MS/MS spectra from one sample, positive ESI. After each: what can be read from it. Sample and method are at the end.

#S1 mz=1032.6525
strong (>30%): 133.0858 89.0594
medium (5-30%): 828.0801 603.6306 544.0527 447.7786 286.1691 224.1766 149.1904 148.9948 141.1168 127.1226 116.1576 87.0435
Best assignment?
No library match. No formula scored well. Low-mass fragments fit 133.0858 C6H13O3+, 127.1226 C7H15N2+, 89.0594 C4H9O2+, 87.0435 C4H7O2+. Possible markers: 133.0858 (polyethylene glycol unit), 89.0594 (polyethylene glycol unit). Elutes at 560 s.

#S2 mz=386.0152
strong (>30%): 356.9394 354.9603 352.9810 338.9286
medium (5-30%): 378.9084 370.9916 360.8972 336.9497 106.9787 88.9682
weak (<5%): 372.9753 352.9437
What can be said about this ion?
Reads as inorganic or metal-containing ion. (p = 0.80). Elutes at 395 s.

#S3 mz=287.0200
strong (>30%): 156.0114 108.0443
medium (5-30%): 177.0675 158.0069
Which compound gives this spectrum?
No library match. Formula candidates: C12H7ClF3N2O+, score 0.26. Elutes at 358 s.

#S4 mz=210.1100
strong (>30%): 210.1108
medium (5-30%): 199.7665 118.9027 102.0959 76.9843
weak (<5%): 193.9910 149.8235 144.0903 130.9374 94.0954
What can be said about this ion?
Best ion formula, uncertain: C9H17NNaO3+. Another ion of the same compound would help confirm this. Elutes at 333 s.

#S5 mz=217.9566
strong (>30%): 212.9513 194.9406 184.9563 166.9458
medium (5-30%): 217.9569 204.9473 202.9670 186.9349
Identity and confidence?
Reads as inorganic or metal-containing ion. (p = 0.80). Elutes at 243 s.

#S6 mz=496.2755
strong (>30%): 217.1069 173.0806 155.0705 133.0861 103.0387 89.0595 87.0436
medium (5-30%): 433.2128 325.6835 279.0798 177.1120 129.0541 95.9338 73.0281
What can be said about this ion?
C22H42NO11+; most likely C22H38O11 as [M+NH4]+. No structure assigned. (p = 0.81). Elutes at 556 s.
Assigned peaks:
- 73.0281 = C3H5O2+
- 87.0436 = C4H7O2+
- 89.0595 = C4H9O2+
- 103.0387 = C4H7O3+
- 129.0541 = C6H9O3+
- 133.0861 = C6H13O3+
- 155.0705 = C8H11O3+
- 173.0806 = C8H13O4+
- 177.1120 = C8H17O4+
- 217.1069 = C10H17O5+

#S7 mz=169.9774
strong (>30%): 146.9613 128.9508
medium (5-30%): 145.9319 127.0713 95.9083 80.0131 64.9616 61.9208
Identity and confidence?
Reads as inorganic or metal-containing ion. (p = 0.65). Elutes at 239 s.

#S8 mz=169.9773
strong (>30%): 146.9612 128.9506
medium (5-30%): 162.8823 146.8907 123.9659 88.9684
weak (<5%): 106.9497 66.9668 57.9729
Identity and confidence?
Reads as inorganic or metal-containing ion. (p = 0.80). Elutes at 352 s.

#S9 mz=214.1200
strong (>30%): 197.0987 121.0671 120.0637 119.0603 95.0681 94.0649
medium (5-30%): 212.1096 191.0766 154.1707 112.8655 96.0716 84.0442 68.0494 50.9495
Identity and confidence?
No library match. No formula scored well. Low-mass fragments fit 94.0649 C6H8N+, 84.0442 C4H6NO+, 68.0494 C4H6N+. Elutes at 254 s.

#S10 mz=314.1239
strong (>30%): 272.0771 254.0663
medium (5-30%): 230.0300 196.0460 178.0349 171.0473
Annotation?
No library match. Formula candidates: C14H20NO7+, score 0.66; C15H24NO2S2+, score 0.09. Under C14H20NO7+: main product ions: 272.0771 C11H14NO7+, 254.0663 C11H12NO6+, 230.0300 C8H8NO7+, 196.0460 C5H10NO7+, 178.0349 C5H8NO6+. Neutral losses: C3H6 to 272.0771. Elutes at 374 s.

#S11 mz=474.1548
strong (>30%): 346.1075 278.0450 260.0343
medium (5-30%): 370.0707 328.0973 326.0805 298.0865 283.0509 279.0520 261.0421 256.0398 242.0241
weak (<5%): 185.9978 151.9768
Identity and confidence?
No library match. Formula candidates: C27H24NO7+, score 0.81. If right, neutral C27H23NO7, [M+H]+. Under C27H24NO7+: fragment formulas: 370.0707 C22H12NO5+, 346.1075 C21H16NO4+, 328.0973 C21H14NO3+, 326.0805 C21H12NO3+, 298.0865 C20H12NO2+. Neutral losses: C6H10O4 to 328.0973. Elutes at 466 s.

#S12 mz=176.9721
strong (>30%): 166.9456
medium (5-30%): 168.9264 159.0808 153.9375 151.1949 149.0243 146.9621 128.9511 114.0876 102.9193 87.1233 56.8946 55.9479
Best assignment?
Reads as inorganic or metal-containing ion. (p = 0.80). Elutes at 192 s.

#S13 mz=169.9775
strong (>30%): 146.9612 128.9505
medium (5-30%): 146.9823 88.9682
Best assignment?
Reads as inorganic or metal-containing ion. (p = 0.80). Elutes at 174 s.

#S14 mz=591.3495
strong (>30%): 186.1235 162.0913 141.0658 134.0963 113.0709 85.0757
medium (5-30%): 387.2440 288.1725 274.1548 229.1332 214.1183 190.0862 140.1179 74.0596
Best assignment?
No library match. Formula candidates: C29H47N6O7+, score 0.13. Low-mass fragments fit 141.0658 C6H9N2O2+, 140.1179 C7H14N3+, 134.0963 C9H12N+, 113.0709 C5H9N2O+, 85.0757 C4H9N2+, 74.0596 C3H8NO+. Elutes at 510 s.

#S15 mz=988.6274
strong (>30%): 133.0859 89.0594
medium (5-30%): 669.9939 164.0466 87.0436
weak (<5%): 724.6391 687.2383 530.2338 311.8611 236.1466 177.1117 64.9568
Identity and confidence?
Best ion formula, uncertain: C44H94NO22+. (p = 0.52). Elutes at 549 s.
Assigned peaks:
- 87.0436 = C4H7O2+
- 89.0594 = C4H9O2+
- 133.0859 = C6H13O3+
- 177.1117 = C8H17O4+
Candidates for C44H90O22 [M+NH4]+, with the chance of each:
- OCCOCCOCCOCCOCCOCCOCCOCCOCCOCCOCCCCOCCOCCOCCOCCOCCOCCOCCOCCOCCOCCO, p=0.08
- CCOCCOCCOCCOCCOCCOCCOCCOCCOCCOCCOCCOCCOCCOCCOCCOCCOCCOCCOCCOCCOCCO (in silico), p=0.08
- not listed, p=0.84

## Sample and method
Mass spectrometer: Q Exactive
Study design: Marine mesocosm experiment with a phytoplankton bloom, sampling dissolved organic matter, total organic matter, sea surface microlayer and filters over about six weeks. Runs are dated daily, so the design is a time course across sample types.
Run type: blank
Title: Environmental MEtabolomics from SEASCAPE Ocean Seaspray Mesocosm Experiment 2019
